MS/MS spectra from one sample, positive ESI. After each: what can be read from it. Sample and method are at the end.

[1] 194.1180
58.0655 173 C3H8N+, 70.0654 56 C4H8N+, 72.0817 28 C4H10N+, 84.0808 51 C5H10N+, 86.0973 49 C5H12N+, 107.0503 33, 120.0823 36, 135.0441 494 C8H7O2+, 136.0494 41, 170.9756 64, 172.9536 46, 188.9274 30, 190.9649 31, 194.1178 999 C11H16NO2+ precursor
Interpretation: Likely formula C11H15NO2 ([M+H]+, ion C11H16NO2+). Elutes at 1.5 min.

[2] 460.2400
70.0653 337 C4H8N+, 72.0810 559 C4H10N+, 84.0451 125 C4H6NO+, 84.0815 142 C5H10N+, 86.0965 999 C5H12N+, 102.0550 280 C4H8NO2+, 132.1023 194 C6H14NO2+, 155.0835 123, 173.0925 364 C7H13N2O3+, 197.1291 307 C10H17N2O2+, 201.0872 465 C8H13N2O4+, 201.1266 143 C14H17O+, 243.1340 432 C11H19N2O4+, 330.1354 131
Interpretation: Likely formula C19H33N5O8 ([M+H]+, ion C19H34N5O8+). Elutes at 1.5 min.

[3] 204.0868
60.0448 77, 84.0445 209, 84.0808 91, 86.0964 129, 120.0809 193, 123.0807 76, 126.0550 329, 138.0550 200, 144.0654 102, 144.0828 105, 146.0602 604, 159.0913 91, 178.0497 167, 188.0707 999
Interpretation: Tentative composition C8H14NO5+. Some main peaks are unassigned, so the spectrum may be mixed. Elutes at 1.5 min.

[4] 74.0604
56.0499 639 C3H6N+, 56.9651 80, 57.0339 304 C3H5O+, 58.0295 44 C2H4NO+, 59.5215 99, 68.5272 50, 71.0299 43, 74.0602 999 C3H8NO+ precursor
Interpretation: Likely formula C3H7NO ([M+H]+, ion C3H8NO+). Elutes at 1.5 min.
Chance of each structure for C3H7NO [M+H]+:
  Aminoacetone, CC(=O)CN: 0.26
  Propanamide, CCC(N)=O: 0.04
  3-Aminopropanal, NCCC=O: 0.03
  not listed: 0.67

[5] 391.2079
57.0703 105 C4H9+, 71.0858 141 C5H11+, 86.0964 214 C5H12N+, 116.0706 152 C5H10NO2+, 149.0234 999 C8H5O3+, 150.0267 105, 164.1070 107 C10H14NO+, 166.0532 122 C11H6N2+•, 167.0339 109 C8H7O4+, 230.1386 400 C11H20NO4+, 307.1642 443 C16H23N2O4+, 308.1670 103, 355.1862 460 C17H27N2O6+, 373.1970 110 C17H29N2O7+
Interpretation: Likely formula C17H30N2O8 ([M+H]+, ion C17H31N2O8+). A better scan would help confirm this. Elutes at 1.5 min.

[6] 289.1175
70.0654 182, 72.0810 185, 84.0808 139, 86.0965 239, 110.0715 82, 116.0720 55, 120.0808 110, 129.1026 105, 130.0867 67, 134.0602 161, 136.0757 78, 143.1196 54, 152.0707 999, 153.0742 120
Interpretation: Tentative formulas, best first: C15H17N2O4+ (score 0.60, explains 77%). If right, neutral C15H16N2O4, [M+H]+. Assuming C15H17N2O4+: assigned ions: 152.0707 C8H10NO2+, 136.0757 C8H10NO+, 134.0602 C8H8NO+, 130.0867 C6H12NO2+, 120.0808 C8H10N+, 86.0965 C5H12N+, 84.0808 C5H10N+, 72.0810 C4H10N+, 70.0654 C4H8N+. Elutes at 1.5 min.

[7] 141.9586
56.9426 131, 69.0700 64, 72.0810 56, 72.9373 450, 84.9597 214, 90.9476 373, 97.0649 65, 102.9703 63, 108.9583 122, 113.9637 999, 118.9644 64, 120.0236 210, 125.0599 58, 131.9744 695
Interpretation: Likely inorganic or metal-containing ion. Elutes at 1.6 min.

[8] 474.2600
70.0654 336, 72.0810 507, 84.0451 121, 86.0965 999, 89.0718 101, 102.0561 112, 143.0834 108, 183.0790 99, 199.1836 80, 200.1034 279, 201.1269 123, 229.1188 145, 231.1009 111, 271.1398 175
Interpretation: Tentative formulas, best first: C25H36N3O6+ (score 0.14, explains 84%). Low-mass fragments fit 89.0718 C3H9N2O+, 86.0965 C5H12N+, 84.0451 C4H6NO+, 72.0810 C4H10N+, 70.0654 C4H8N+. Often a marker: 86.0965 (leucine or isoleucine immonium), 70.0654 (proline immonium); isomers are possible. Elutes at 1.6 min.

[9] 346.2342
70.0654 69 C4H8N+, 72.0810 64 C4H10N+, 84.0809 34, 86.0965 999 C5H12N+, 87.1006 68, 120.0659 32, 120.0807 35, 199.1807 335 C11H23N2O+, 200.1843 54, 215.1391 64 C10H19N2O3+, 227.1755 144 C12H23N2O2+, 233.1491 54 C10H21N2O4+
Interpretation: [M+H]+ of C16H31N3O5; a weak lead is Leu-Leu-Thr, CC(C)CC(N)C(=O)NC(CC(C)C)C(=O)NC(C(=O)O)C(C)O or something close to it. Likely class: Polypeptides. Elutes at 1.6 min.

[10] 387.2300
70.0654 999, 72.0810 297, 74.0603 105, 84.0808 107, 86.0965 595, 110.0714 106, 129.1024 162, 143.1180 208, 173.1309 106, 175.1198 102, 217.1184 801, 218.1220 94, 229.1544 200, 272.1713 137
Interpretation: Tentative formulas, best first: C19H35N2O4S+ (score 0.12, explains 82%). Low-mass fragments fit 86.0965 C5H12N+, 84.0808 C5H10N+, 74.0603 C3H8NO+, 72.0810 C4H10N+, 70.0654 C4H8N+. Often a marker: 86.0965 (leucine or isoleucine immonium), 70.0654 (proline immonium); isomers are possible. Elutes at 1.6 min.

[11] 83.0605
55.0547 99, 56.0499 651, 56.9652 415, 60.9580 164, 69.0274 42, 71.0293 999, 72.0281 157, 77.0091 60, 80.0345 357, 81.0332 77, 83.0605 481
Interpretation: Tentative composition C4H7N2+. The call may need more than this one scan. Some main peaks are unassigned, so the spectrum may be mixed. Elutes at 1.6 min.

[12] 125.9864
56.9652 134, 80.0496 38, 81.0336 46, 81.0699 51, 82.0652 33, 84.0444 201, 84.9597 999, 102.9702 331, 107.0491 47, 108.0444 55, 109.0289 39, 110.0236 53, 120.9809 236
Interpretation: Likely calcium adduct ion: CaC3H4NO2+. Elutes at 1.6 min.

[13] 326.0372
70.0654 485 C4H8N+, 84.0808 163, 86.0964 374, 116.0706 155, 183.1494 127, 229.1546 126, 232.0284 126 C9H6N5OS+, 233.0362 420 C9H7N5OS+•, 246.0438 144 C10H8N5OS+, 260.0230 186 C10H6N5O2S+, 261.0307 386 C10H7N5O2S+•, 308.0258 618 C11H10N5O2S2+, 309.0326 117, 326.0370 999 C11H12N5O3S2+ precursor
Interpretation: Likely Urothion, CSc1c(C(O)CO)sc2nc3nc(N)[nH]c(=O)c3nc12 (C11H11N5O3S2, [M+H]+). Likely class: Pteridines and derivatives. Elutes at 1.6 min.
Chance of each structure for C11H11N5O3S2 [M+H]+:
  Urothion, CSc1c(C(O)CO)sc2nc3nc(N)[nH]c(=O)c3nc12: 0.76
  not listed: 0.24

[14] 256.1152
69.0706 27 C5H9+, 70.0653 169 C4H8N+, 72.0809 87 C4H10N+, 84.0450 34 C4H6NO+, 84.0808 89 C5H10N+, 86.0964 211 C5H12N+, 110.0712 62, 116.0722 20, 120.0810 44 C8H10N+, 129.1022 74, 130.0877 30, 143.1198 25, 147.1153 24, 256.1150 999 C10H19NNaO5+ precursor
Interpretation: Tentatively Hopantenic acid, CC(C)(CO)C(O)C(=O)NCCCC(=O)O (C10H19NO5, [M+Na]+). Elutes at 1.6 min.
Chance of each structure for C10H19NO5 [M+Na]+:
  Hopantenic acid, CC(C)(CO)C(O)C(=O)NCCCC(=O)O: 0.65
  not listed: 0.35

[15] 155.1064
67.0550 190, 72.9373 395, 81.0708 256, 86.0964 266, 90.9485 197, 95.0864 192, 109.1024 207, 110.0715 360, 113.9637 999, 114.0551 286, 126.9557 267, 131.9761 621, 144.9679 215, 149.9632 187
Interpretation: Precursor loses C2H4O2 to 95.0864. Low-mass fragments fit 95.0864 C7H11+, 86.0964 C5H12N+, 81.0708 C6H9+, 67.0550 C5H7+. Often a marker: 86.0964 (leucine or isoleucine immonium); isomers are possible. Elutes at 1.6 min.

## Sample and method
Organism or sample type: Mus musculus
Mass spectrometer: Q Exactive
Preparation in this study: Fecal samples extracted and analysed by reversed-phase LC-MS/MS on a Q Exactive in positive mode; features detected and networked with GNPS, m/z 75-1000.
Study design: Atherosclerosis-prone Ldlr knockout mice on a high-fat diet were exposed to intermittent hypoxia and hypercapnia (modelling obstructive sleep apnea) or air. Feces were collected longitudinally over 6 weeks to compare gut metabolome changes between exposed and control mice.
Time: age 15 weeks
Medium: high-fat diet
Treatment: air (control)
Genotype: Ldlr knockout
Health: healthy
Material: feces
Method: RPLC positive mode Q Exactive
Study: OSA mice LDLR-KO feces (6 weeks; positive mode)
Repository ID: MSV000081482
